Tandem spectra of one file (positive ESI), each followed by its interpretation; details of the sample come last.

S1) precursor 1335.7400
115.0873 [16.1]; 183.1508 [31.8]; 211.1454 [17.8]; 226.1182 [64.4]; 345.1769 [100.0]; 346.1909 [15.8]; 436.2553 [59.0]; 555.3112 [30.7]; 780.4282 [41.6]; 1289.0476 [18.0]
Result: Low-mass fragments fit 115.0873 C5H11N2O+. No confident formula. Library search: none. It comes off at 5.0 min.

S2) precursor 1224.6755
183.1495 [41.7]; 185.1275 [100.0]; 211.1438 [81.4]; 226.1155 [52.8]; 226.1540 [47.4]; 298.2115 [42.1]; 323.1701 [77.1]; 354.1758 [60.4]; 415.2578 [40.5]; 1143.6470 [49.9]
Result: No confident formula. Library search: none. It comes off at 4.7 min.

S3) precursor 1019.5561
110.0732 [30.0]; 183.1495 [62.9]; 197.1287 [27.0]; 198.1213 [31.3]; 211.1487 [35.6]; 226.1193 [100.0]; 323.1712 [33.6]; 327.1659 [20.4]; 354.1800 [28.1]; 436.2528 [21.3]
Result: No confident formula. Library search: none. It comes off at 5.1 min.

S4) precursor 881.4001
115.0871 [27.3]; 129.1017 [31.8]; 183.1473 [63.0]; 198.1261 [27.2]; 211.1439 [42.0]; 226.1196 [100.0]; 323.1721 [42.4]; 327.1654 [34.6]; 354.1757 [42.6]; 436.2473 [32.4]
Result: Low-mass fragments fit 115.0871 C5H11N2O+. No confident formula. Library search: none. It comes off at 5.0 min.

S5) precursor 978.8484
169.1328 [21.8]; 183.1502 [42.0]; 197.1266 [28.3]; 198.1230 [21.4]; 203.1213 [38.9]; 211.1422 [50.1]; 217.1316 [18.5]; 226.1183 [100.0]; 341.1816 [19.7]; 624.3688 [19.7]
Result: Tentative composition C63H112NO6+. It comes off at 5.2 min.

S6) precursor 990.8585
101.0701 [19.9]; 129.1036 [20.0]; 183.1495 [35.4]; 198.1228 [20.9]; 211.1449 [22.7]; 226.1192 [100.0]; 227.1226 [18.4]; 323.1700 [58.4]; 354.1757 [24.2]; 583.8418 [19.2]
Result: Low-mass fragments fit 101.0701 C4H9N2O+. No confident formula. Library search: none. It comes off at 5.3 min.

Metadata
Organism or sample type: Homo sapiens
Instrument: maXis
Study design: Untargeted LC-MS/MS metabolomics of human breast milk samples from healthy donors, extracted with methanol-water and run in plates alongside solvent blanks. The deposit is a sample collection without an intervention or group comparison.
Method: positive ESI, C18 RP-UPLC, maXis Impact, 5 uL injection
Material: breast milk
Extract: methanol-water (4:1)
Clinical group: healthy
Keywords: breast milk, GNPS, SEED CMI
